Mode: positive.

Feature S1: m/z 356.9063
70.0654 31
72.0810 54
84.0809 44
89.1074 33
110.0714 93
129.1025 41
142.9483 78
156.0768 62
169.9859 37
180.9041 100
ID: Small ions: 156.0768 C6H10N3O2+, 129.1025 C6H13N2O+, 110.0714 C5H8N3+, 89.1074 C4H13N2+, 84.0809 C5H10N+, 72.0810 C4H10N+, 70.0654 C4H8N+. Often a marker: 110.0714 (histidine immonium), 84.0809 (lysine or pipecolate immonium), 70.0654 (proline immonium); isomers are possible. Formula: undetermined. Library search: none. tR 0.2 min.

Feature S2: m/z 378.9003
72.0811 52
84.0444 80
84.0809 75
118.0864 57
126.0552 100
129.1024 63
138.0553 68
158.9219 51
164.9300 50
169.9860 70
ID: Small ions: 138.0553 C7H8NO2+, 129.1024 C6H13N2O+, 126.0552 C6H8NO2+, 118.0864 C5H12NO2+, 84.0809 C5H10N+, 84.0444 C4H6NO+, 72.0811 C4H10N+. Often a marker: 84.0809 (lysine or pipecolate immonium), 84.0444 (glutamate or glutamine fragment); isomers are possible. Formula: undetermined. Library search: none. tR 0.2 min.

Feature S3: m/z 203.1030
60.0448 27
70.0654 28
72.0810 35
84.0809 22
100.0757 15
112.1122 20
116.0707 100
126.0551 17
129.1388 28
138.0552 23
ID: Tentatively Ser-Pro, NC(CO)C(=O)N1CCCC1C(=O)O or a related isomer (C8H14N2O4, [M+H]+). Class: Carboxylic acids and derivatives. tR 0.3 min.
Ranked candidates for C8H14N2O4 [M+H]+: Ser-Pro, NC(CO)C(=O)N1CCCC1C(=O)O (62%); something else (38%)
Peak formulas, by exact mass: 138.0552 = C7H8NO2+ loss of CH7NO2; 126.0551 = C6H8NO2+ loss of C2H7NO2; 116.0707 = C5H10NO2+ loss of C3H5NO2; 112.1122 = C7H14N+ loss of CHNO4; 100.0757 = C5H10NO+; 84.0809 = C5H10N+; 72.0810 = C4H10N+; 70.0654 = C4H8N+; 60.0448 = C2H6NO+

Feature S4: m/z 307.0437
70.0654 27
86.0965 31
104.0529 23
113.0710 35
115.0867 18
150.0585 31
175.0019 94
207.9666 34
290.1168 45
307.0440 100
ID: Tentative composition C10H12KN4O5+. Another ion of the same compound would help confirm this. tR 0.4 min.

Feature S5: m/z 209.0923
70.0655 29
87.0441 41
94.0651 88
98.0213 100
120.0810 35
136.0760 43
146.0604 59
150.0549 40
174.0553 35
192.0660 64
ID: Composition C10H13N2O3+; not identified further. Class: Organooxygen compounds. tR 0.6 min.
Peak formulas, by exact mass: 192.0660 = C10H10NO3+ loss of NH3; 174.0553 = C10H8NO2+ loss of H2O + NH3; 150.0549 = C8H8NO2+ loss of C2H5NO; 146.0604 = C9H8NO+ loss of CH5NO2; 136.0760 = C8H10NO+ loss of C2H3NO2; 120.0810 = C8H10N+ loss of C2H3NO3; 94.0651 = C6H8N+; 87.0441 = C4H7O2+; 70.0655 = C4H8N+

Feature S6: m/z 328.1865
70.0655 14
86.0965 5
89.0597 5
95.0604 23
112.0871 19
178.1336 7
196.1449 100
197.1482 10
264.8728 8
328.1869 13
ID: Tentative composition C15H26N3O5+. tR 0.9 min.
Peak formulas, by exact mass: 328.1869 = C15H26N3O5+ (precursor); 196.1449 = C10H18N3O+; 178.1336 = C10H16N3+; 112.0871 = C5H10N3+; 95.0604 = C5H7N2+; 89.0597 = C4H9O2+; 86.0965 = C5H12N+; 70.0655 = C4H8N+

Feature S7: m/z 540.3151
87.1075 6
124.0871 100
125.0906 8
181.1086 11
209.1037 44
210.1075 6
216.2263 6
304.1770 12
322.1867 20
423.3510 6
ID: Ion C24H42N7O7+, likely [M+H]+ of C24H41N7O7; structure open. Class: Polypeptides. tR 1.0 min.
Peak formulas, by exact mass: 304.1770 = C15H22N5O2+; 209.1037 = C9H13N4O2+; 181.1086 = C8H13N4O+; 124.0871 = C6H10N3+

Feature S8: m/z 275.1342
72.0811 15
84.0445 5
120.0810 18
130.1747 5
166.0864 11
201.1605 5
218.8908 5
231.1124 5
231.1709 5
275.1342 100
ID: Small ions: 120.0810 C8H10N+, 84.0445 C4H6NO+, 72.0811 C4H10N+. Often a marker: 120.0810 (phenylalanine immonium), 84.0445 (glutamate or glutamine fragment); isomers are possible. Formula: undetermined. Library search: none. tR 1.2 min.

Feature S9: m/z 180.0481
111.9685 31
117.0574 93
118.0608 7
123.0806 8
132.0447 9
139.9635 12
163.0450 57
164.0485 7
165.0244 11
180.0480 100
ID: Tentative composition C9H10NOS+. The call may need more than this one scan. tR 2.5 min.
Ranked candidates for C9H9NOS [M+H]+: 3-methylsulfinyl-1H-indole, CS(=O)c1c[nH]c2ccccc12 (12%); something else (88%)
Peak formulas, by exact mass: 180.0480 = C9H10NOS+ (precursor); 165.0244 = C8H7NOS+•; 163.0450 = C9H9NS+•; 132.0447 = C8H6NO+ loss of CH4S; 117.0574 = C8H7N+•

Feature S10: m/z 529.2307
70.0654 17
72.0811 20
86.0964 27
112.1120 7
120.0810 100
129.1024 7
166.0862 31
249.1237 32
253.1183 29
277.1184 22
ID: Ion C26H33N4O8+, likely [M+H]+ of C26H32N4O8; structure open. tR 2.7 min.
Ranked candidates for C26H32N4O8 [M+H]+: NC(Cc1ccccc1)C(=O)NC(CCC(=O)O)C(=O)NC(CO)C(=O)NC(Cc1ccccc1)C(=O)O (in silico) (10%); NC(Cc1ccccc1)C(=O)NC(CCC(=O)O)C(=O)NC(Cc1ccccc1)C(=O)NC(CO)C(=O)O (in silico) (3%); something else (87%)
Peak formulas, by exact mass: 277.1184 = C14H17N2O4+; 253.1183 = C12H17N2O4+; 249.1237 = C13H17N2O3+; 166.0862 = C9H12NO2+; 129.1024 = C6H13N2O+; 120.0810 = C8H10N+; 112.1120 = C7H14N+; 86.0964 = C5H12N+; 72.0811 = C4H10N+; 70.0654 = C4H8N+

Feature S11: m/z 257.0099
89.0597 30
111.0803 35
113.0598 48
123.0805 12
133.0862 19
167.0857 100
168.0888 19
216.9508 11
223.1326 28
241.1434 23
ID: Formula: undetermined. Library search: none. tR 3.5 min.

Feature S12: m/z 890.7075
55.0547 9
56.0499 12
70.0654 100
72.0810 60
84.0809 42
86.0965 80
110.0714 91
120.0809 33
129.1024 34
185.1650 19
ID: Small ions: 129.1024 C6H13N2O+, 120.0809 C8H10N+, 110.0714 C5H8N3+, 86.0965 C5H12N+, 84.0809 C5H10N+, 72.0810 C4H10N+, 70.0654 C4H8N+, 56.0499 C3H6N+, 55.0547 C4H7+. Often a marker: 120.0809 (phenylalanine immonium), 110.0714 (histidine immonium), 86.0965 (leucine or isoleucine immonium); isomers are possible. Formula: undetermined. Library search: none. tR 4.0 min.

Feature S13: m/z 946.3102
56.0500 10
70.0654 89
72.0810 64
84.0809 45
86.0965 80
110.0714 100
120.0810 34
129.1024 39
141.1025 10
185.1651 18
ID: Small ions: 141.1025 C7H13N2O+, 129.1024 C6H13N2O+, 120.0810 C8H10N+, 110.0714 C5H8N3+, 86.0965 C5H12N+, 84.0809 C5H10N+, 72.0810 C4H10N+, 70.0654 C4H8N+, 56.0500 C3H6N+. Often a marker: 120.0810 (phenylalanine immonium), 110.0714 (histidine immonium), 86.0965 (leucine or isoleucine immonium); isomers are possible. Formula: undetermined. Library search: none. tR 4.1 min.

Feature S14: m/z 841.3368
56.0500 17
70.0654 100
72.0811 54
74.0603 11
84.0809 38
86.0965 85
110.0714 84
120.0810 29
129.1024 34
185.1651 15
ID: Small ions: 129.1024 C6H13N2O+, 120.0810 C8H10N+, 110.0714 C5H8N3+, 86.0965 C5H12N+, 84.0809 C5H10N+, 74.0603 C3H8NO+, 72.0811 C4H10N+, 70.0654 C4H8N+, 56.0500 C3H6N+. Often a marker: 120.0810 (phenylalanine immonium), 110.0714 (histidine immonium), 86.0965 (leucine or isoleucine immonium); isomers are possible. Formula: undetermined. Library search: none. tR 4.1 min.

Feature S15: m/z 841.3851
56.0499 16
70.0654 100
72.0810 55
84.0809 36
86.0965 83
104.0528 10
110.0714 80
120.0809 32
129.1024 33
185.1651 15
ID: Small ions: 129.1024 C6H13N2O+, 120.0809 C8H10N+, 110.0714 C5H8N3+, 86.0965 C5H12N+, 84.0809 C5H10N+, 72.0810 C4H10N+, 70.0654 C4H8N+, 56.0499 C3H6N+. Often a marker: 120.0809 (phenylalanine immonium), 110.0714 (histidine immonium), 86.0965 (leucine or isoleucine immonium); isomers are possible. Formula: undetermined. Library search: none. tR 4.2 min.

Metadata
Sample origin: Homo sapiens
MS platform: Q Exactive
Study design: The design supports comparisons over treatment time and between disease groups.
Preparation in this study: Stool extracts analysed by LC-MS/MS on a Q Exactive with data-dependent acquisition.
Clinical group: ulcerative colitis
Time: week 0
Material: feces
Project: Untargeted Metabolomics Samples UCSD
MassIVE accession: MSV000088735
